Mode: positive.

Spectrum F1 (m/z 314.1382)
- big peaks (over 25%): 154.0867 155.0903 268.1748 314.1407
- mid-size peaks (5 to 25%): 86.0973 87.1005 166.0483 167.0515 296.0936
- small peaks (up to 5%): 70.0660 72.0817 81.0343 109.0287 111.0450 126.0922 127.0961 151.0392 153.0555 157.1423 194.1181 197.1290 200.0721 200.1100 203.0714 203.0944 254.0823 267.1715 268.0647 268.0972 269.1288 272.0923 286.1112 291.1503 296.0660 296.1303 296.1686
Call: Best ion formula, uncertain: C18H20NO4+. Retention time: 8.9 min.

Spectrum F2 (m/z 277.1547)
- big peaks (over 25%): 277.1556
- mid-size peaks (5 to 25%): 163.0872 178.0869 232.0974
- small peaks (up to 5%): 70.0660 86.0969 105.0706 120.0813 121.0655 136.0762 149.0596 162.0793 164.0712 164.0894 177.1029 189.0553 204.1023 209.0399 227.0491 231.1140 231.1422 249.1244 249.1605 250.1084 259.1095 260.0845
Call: Best ion formula, uncertain: C15H21N2O3+. Retention time: 8.9 min.
Annotated peaks: m/z 277.1556 precursor; m/z 232.0974 C13H14NO3+; m/z 231.1140 C13H15N2O2+; m/z 189.0553 C11H9O3+; m/z 178.0869 C10H12NO2+; m/z 164.0712 C9H10NO2+; m/z 163.0872 C9H11N2O+; m/z 136.0762 C8H10NO+; m/z 121.0655 C8H9O+; m/z 105.0706 C8H9+; m/z 70.0660 C4H8N+

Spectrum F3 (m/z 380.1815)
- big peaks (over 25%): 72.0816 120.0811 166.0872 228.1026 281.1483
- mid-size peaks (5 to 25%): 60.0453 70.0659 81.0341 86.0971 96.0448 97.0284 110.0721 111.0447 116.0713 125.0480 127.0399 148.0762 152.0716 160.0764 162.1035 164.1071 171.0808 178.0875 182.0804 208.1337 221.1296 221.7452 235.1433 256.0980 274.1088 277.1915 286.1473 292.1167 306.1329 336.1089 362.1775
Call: By mass alone: 162.1035 C9H12N3+, 152.0716 C8H10NO2+, 127.0399 C6H7O3+, 120.0811 C8H10N+, 116.0713 C5H10NO2+, 111.0447 C6H7O2+, 110.0721 C5H8N3+, 96.0448 C5H6NO+, 86.0971 C5H12N+, 81.0341 C5H5O+, 72.0816 C4H10N+, 70.0659 C4H8N+, 60.0453 C2H6NO+. No formula scored well. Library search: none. Retention time: 8.9 min.

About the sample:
Source given for the study: cereal vinegar sediment (food)
Acquired on: Q Exactive HF-X
This injection: method: positive mode, HSS T3, Q Exactive HF-X; extract: 80% methanol; material: cereal vinegar sediment
Data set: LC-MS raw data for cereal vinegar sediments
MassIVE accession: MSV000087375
